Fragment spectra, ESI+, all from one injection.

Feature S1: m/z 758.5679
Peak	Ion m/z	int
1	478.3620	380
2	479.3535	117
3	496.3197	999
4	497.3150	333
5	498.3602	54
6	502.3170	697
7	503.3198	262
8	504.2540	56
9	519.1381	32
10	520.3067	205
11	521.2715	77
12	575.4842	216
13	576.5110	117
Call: Best ion formula, uncertain: C42H81NO8P+. A better scan would help confirm this. Estimated probability 0.78. Observed at 11.8 min.
Assigned peaks: 478.3620 C25H53NO5P+ | 498.3602 C24H53NO7P+ | 520.3067 C25H47NO8P+

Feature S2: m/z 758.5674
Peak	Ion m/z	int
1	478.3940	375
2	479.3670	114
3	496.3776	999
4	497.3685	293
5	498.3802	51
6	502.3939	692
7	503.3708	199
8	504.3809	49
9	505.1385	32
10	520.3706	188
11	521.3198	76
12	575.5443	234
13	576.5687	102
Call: Best ion formula, uncertain: C42H81NO8P+. A better scan would help confirm this. Estimated probability 0.76. Observed at 11.8 min.
Assigned peaks: 479.3670 C29H52O3P+ | 496.3776 C25H55NO6P+ | 504.3809 C27H55NO5P+ | 521.3198 C26H50O8P+ | 575.5443 C38H71O3+ loss of C4H10NO5P

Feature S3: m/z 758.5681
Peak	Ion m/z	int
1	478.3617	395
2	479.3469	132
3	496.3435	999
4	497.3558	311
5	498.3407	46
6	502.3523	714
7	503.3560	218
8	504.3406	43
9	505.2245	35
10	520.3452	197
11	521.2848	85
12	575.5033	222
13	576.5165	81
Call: Best ion formula, uncertain: C42H81NO8P+. A better scan would help confirm this. Estimated probability 0.74. Observed at 11.8 min.
Assigned peaks: 478.3617 C25H53NO5P+ | 479.3469 C25H52O6P+ | 496.3435 C24H51NO7P+ | 497.3558 C25H54O7P+ | 502.3523 C23H53NO8P+ | 504.3406 C26H51NO6P+ | 575.5033 C37H67O4+ loss of C5H14NO4P

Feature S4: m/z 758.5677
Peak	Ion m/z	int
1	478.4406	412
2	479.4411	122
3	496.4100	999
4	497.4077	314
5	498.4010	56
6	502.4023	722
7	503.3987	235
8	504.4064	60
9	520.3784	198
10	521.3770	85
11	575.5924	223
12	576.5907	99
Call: Best ion formula, uncertain: C42H81NO8P+. A better scan would help confirm this. Estimated probability 0.76. Observed at 11.8 min.
Assigned peaks: 478.4406 C27H61NO3P+ | 496.4100 C26H59NO5P+ | 502.4023 C28H57NO4P+ | 520.3784 C27H55NO6P+

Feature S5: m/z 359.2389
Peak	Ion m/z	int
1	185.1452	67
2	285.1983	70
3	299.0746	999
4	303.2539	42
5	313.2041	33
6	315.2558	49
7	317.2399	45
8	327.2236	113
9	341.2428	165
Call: Likely siloxane background ion. A better scan would help confirm this. Estimated probability 0.93. Observed at 11.9 min.

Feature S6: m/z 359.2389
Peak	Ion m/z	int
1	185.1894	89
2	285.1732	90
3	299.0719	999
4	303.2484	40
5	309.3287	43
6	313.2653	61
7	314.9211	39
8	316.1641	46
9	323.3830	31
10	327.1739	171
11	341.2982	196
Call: Likely siloxane background ion. A better scan would help confirm this. Estimated probability 0.93. Observed at 11.8 min.

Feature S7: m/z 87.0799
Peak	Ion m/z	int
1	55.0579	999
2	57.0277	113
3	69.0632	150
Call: Best ion formula, uncertain: C5H11O+. A better scan would help confirm this. Much of the strong signal is not assigned to this ion. Observed at 11.9 min.

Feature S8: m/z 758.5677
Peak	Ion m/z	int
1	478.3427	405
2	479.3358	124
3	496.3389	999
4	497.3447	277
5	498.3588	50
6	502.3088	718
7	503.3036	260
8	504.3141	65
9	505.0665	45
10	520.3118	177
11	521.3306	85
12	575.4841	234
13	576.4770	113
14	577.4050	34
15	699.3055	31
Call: Best ion formula, uncertain: C42H81NO8P+. A better scan would help confirm this. Estimated probability 0.58. Observed at 11.9 min.
Assigned peaks: 496.3389 C24H51NO7P+ | 498.3588 C24H53NO7P+

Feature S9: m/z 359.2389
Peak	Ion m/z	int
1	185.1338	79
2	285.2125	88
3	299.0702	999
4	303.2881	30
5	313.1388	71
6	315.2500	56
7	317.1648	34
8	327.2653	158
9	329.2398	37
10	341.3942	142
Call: Likely siloxane background ion. A better scan would help confirm this. Estimated probability 0.93. Observed at 11.8 min.

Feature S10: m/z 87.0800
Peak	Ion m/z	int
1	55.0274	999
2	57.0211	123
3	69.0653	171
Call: Ion formula C5H11O+; adduct and structure open. A better scan would help confirm this. Much of the strong signal is not assigned to this ion. Observed at 11.8 min.

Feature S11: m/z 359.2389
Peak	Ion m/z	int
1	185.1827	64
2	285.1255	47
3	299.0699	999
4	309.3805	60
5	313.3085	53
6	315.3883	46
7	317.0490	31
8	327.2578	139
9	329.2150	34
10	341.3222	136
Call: Likely siloxane background ion. A better scan would help confirm this. Estimated probability 0.93. Observed at 11.9 min.

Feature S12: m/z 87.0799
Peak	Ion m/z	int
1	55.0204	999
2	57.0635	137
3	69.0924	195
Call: Ion formula C5H11O+; adduct and structure open. A better scan would help confirm this. Much of the strong signal is not assigned to this ion. Observed at 11.8 min.

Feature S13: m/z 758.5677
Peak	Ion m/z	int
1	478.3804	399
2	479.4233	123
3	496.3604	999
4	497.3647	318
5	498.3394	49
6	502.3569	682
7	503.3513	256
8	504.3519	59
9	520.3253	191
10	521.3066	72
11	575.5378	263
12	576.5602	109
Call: Best ion formula, uncertain: C42H81NO8P+. A better scan would help confirm this. Observed at 11.8 min.

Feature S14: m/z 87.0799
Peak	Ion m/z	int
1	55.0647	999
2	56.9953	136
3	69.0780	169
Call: Best ion formula, uncertain: C5H11O+. A better scan would help confirm this. Much of the strong signal is not assigned to this ion. Observed at 11.9 min.

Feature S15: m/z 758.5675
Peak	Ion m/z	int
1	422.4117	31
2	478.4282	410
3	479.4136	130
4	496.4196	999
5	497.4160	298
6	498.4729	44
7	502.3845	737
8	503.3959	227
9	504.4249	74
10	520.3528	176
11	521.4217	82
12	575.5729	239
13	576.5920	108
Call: Best ion formula, uncertain: C42H81NO8P+. A better scan would help confirm this. Observed at 11.9 min.

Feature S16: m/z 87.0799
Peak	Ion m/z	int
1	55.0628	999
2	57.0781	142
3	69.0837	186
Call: Best ion formula, uncertain: C5H11O+. A better scan would help confirm this. Much of the strong signal is not assigned to this ion. Observed at 11.8 min.

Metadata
Mass spectrometer: LTQ Orbitrap Velos (Thermo Scientific)
Run type: pooled QC
Dataset: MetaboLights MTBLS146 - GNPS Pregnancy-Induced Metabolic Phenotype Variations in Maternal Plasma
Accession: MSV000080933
